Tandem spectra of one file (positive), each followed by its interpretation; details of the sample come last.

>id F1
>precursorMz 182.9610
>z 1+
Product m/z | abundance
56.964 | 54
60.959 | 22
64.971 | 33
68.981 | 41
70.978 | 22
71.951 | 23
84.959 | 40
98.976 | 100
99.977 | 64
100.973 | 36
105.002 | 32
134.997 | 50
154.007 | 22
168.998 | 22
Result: Reads as inorganic or metal-containing ion. A better scan would help confirm this. RT 1.7 min.

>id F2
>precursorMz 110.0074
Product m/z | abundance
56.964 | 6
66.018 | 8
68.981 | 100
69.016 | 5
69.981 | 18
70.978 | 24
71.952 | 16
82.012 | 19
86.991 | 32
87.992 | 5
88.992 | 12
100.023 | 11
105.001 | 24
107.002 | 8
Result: Reads as magnesium adduct ion (MgC3H4NO2+). A better scan would help confirm this. RT 1.8 min.

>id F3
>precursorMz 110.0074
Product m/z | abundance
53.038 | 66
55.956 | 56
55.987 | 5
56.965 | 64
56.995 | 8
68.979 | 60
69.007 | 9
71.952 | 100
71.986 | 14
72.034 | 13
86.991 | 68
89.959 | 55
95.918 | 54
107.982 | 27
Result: Reads as inorganic or metal-containing ion. A better scan would help confirm this. RT 1.8 min.

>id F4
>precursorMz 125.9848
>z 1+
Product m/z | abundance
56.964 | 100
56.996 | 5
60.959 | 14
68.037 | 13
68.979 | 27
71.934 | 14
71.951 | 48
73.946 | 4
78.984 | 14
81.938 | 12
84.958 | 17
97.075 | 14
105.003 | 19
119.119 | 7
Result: Reads as inorganic or metal-containing ion. RT 1.8 min.

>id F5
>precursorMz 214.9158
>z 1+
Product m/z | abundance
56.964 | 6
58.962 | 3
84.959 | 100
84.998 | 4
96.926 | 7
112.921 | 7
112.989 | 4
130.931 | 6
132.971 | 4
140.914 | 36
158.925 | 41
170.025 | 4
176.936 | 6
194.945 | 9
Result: Reads as inorganic or metal-containing ion. RT 1.8 min.

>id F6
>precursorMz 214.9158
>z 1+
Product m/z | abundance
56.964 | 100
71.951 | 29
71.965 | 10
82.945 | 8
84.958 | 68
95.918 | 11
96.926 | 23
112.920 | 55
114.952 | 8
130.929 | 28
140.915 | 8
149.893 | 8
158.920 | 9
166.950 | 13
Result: Reads as inorganic or metal-containing ion. RT 1.8 min.

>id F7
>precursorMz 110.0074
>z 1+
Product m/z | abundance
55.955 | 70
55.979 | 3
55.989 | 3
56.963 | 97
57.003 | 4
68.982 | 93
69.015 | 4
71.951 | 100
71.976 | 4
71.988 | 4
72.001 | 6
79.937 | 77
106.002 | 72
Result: Reads as inorganic or metal-containing ion. A better scan would help confirm this. RT 1.9 min.

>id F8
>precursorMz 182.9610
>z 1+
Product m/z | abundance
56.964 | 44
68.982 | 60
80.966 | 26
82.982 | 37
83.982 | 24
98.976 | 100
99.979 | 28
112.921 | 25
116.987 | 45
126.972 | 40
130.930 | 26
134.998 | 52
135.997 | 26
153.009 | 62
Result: Reads as inorganic or metal-containing ion. A better scan would help confirm this. RT 1.9 min.

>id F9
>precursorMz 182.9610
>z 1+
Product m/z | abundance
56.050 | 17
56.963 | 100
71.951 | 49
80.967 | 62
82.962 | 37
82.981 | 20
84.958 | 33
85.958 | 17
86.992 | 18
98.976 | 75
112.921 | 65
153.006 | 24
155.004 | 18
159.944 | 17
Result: Reads as inorganic or metal-containing ion. A better scan would help confirm this. RT 1.9 min.

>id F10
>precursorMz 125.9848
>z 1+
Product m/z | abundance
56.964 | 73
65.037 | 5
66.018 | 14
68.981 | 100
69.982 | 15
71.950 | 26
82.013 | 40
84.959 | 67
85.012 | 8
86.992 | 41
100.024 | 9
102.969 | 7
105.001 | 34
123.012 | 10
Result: Reads as magnesium adduct ion (MgC3H4NOS+). RT 1.9 min.

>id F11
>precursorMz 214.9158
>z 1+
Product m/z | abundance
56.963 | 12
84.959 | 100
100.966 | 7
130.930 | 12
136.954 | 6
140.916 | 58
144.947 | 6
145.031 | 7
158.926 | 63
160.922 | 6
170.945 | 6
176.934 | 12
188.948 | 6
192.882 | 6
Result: Reads as inorganic or metal-containing ion. RT 1.9 min.

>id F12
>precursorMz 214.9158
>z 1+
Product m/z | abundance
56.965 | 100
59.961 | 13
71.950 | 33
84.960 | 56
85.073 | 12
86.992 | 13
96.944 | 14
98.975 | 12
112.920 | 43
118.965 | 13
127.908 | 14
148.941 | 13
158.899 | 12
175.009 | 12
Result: Reads as inorganic or metal-containing ion. RT 1.9 min.

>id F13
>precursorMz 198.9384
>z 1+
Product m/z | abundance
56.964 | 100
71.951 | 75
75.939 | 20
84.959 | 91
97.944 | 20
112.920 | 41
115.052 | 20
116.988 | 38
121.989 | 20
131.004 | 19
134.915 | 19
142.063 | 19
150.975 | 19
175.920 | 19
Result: Reads as inorganic or metal-containing ion. A better scan would help confirm this. RT 1.9 min.

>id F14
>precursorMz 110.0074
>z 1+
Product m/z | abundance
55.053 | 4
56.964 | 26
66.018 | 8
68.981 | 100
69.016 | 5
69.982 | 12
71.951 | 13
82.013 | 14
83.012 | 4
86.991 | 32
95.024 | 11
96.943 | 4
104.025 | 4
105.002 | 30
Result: Reads as magnesium adduct ion (MgC3H4NO2+). A better scan would help confirm this. RT 2.0 min.

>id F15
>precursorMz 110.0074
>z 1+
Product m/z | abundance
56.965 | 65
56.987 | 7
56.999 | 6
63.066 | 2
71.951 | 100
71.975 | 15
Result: Reads as inorganic or metal-containing ion. RT 2.0 min.

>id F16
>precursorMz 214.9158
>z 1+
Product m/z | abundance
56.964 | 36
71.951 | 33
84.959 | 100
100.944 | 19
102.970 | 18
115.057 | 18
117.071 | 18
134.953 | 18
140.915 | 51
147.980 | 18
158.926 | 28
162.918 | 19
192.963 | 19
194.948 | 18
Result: Reads as inorganic or metal-containing ion. A better scan would help confirm this. RT 2.0 min.

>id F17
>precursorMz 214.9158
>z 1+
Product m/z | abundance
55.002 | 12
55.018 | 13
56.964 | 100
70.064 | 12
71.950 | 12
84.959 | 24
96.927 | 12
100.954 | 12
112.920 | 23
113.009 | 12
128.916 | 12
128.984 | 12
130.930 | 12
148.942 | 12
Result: Reads as inorganic or metal-containing ion. A better scan would help confirm this. RT 2.0 min.

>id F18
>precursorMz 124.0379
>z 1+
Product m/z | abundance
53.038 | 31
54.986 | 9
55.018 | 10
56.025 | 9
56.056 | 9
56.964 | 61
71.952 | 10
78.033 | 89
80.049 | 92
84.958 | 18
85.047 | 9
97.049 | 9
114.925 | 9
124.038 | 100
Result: Tentatively nicotinic acid, O=C(O)c1cccnc1 (C6H5NO2, [M+H]+). Likely class: Pyridines and derivatives. RT 2.0 min.
Peaks: 53.038 C4H5+ loss of C2HNO2; 55.018 C3H3O+ loss of C3H3NO; 78.033 C5H4N+ loss of CH2O2; 80.049 C5H6N+ loss of CO2; 124.038 C6H6NO2+ precursor
Possible structures for C6H5NO2 [M+H]+ (probability): nicotinic acid, O=C(O)c1cccnc1 (61%); 1H-pyrrolo[1,2-c][1,3]oxazol-3-one, O=C1OCc2cccn21 (5%); other (34%)

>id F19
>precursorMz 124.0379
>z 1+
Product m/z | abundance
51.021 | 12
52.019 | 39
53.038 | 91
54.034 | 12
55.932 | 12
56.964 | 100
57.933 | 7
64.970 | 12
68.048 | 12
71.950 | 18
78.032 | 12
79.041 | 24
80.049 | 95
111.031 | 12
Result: Ion formula C6H6NO2+; adduct and structure open. Likely class: Pyridines and derivatives. RT 2.0 min.
Peaks: 53.038 C4H5+ loss of C2HNO2; 54.034 C3H4N+ loss of C3H2O2; 68.048 C4H6N+ loss of C2O2; 78.032 C5H4N+ loss of CH2O2; 79.041 C5H5N+•; 80.049 C5H6N+ loss of CO2; 111.031 C5H5NO2+•

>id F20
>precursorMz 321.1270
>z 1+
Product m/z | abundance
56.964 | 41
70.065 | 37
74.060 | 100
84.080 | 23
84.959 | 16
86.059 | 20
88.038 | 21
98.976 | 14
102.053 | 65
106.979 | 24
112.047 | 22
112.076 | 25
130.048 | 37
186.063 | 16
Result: Ion formula probably C12H21N2O8+. RT 2.1 min.
Peaks: 70.065 C4H8N+; 74.060 C3H8NO+; 84.080 C5H10N+; 86.059 C4H8NO+; 88.038 C3H6NO2+; 102.053 C4H8NO2+; 112.076 C6H10NO+; 130.048 C5H8NO3+; 186.063 C7H10N2O4+•
Possible structures for C12H20N2O8 [M+H]+ (probability): Mugineic acid, O=C(O)C(O)CCNC(C(=O)O)C(O)CN1CCC1C(=O)O (38%); 3-epi-3-hydroxy-2'-deoxymugineic acid, O=C(O)C(O)CCNC(CCN1CC(O)C1C(=O)O)C(=O)O (5%); other (57%)

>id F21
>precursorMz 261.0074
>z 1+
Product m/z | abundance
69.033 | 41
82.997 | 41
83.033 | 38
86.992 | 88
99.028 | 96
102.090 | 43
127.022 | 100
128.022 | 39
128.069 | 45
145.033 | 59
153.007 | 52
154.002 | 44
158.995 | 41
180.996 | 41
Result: Ion formula probably C6H13O7S2+. RT 2.1 min.

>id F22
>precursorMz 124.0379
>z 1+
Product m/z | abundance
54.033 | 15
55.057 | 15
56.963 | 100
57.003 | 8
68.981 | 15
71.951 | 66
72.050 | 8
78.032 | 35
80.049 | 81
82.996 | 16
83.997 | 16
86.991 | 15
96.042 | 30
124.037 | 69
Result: Ion formula C6H6NO2+; adduct and structure open. A better scan would help confirm this. Much of the strong signal is not assigned to this ion. RT 2.1 min.

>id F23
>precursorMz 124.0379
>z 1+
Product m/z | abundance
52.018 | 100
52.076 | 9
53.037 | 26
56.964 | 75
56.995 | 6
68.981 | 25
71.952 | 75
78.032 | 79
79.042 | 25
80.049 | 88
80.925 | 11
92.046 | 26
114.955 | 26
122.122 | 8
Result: Tentatively nicotinic acid, O=C(O)c1cccnc1 (C6H5NO2, [M+H]+). Likely class: Pyridines and derivatives. RT 2.1 min.
Peaks: 52.018 C3H2N+ loss of C3H4O2; 53.037 C4H5+ loss of C2HNO2; 78.032 C5H4N+ loss of CH2O2; 79.042 C5H5N+•; 80.049 C5H6N+ loss of CO2
Possible structures for C6H5NO2 [M+H]+ (probability): nicotinic acid, O=C(O)c1cccnc1 (62%); Picolinic acid, O=C(O)c1ccccn1 (9%); Isonicotinic acid, O=C(O)c1ccncc1 (8%); other (21%)

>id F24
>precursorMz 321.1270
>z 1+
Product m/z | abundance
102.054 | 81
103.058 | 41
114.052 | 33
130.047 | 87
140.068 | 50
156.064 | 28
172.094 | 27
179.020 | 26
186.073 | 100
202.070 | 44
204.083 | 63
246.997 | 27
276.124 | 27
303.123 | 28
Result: Ion C12H21N2O8+, likely [M+H]+ of C12H20N2O8; structure open. RT 2.1 min.

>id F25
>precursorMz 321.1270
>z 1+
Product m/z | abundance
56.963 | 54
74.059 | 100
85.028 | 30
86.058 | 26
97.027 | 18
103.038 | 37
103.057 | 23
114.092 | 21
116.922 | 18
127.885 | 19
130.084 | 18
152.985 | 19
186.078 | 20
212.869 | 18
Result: Ion formula C12H21N2O8+; adduct and structure open. A better scan would help confirm this. RT 2.1 min.

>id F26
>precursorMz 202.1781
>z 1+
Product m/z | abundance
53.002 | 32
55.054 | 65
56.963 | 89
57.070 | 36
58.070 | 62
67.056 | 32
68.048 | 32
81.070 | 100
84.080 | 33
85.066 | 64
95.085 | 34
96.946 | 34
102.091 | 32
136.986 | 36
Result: Ion formula probably C11H24NO2+. Much of the strong signal is not assigned to this ion. RT 2.2 min.

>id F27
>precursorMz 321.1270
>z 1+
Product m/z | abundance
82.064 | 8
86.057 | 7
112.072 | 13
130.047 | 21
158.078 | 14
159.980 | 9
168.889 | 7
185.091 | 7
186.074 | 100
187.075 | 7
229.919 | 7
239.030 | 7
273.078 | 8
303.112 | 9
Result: Ion C12H21N2O8+, likely [M+H]+ of C12H20N2O8; structure open. Likely class: Carboxylic acids and derivatives. RT 2.2 min.
Peaks: 82.064 C5H8N+; 185.091 C8H13N2O3+; 186.074 C8H12NO4+
Possible structures for C12H20N2O8 [M+H]+ (probability): Mugineic acid, O=C(O)C(O)CCNC(C(=O)O)C(O)CN1CCC1C(=O)O (38%); 3-epi-3-hydroxy-2'-deoxymugineic acid, O=C(O)C(O)CCNC(CCN1CC(O)C1C(=O)O)C(=O)O (19%); other (43%)

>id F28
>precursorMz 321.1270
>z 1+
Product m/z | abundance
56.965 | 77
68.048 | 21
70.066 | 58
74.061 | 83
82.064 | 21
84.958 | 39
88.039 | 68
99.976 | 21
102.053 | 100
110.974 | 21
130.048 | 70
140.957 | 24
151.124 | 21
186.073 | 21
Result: Ion formula C12H21N2O8+; adduct and structure open. A better scan would help confirm this. RT 2.2 min.

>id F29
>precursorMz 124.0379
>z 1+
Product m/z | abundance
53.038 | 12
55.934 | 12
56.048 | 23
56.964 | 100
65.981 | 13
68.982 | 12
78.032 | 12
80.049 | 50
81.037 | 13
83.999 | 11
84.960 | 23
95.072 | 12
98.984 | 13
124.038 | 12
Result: Ion formula probably C6H6NO2+. Much of the strong signal is not assigned to this ion. RT 2.2 min.

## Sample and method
Organism or sample type: Brachypodium distachyon
Instrument: 6520 Quadrupole Time-of-Flight LC/MS
Preparation in this study: Nutrient solution centrifuged, 1.6 mL dried and redissolved in 100 uL water; 20 uL injected on C18 (Hypersil Gold AQ) column, water/acetonitrile formic acid gradient, Agilent 6520 qTOF, positive mode, m/z 100-1500.
Strain: Bd21 and SBW25
Material: plant growth solution
Project: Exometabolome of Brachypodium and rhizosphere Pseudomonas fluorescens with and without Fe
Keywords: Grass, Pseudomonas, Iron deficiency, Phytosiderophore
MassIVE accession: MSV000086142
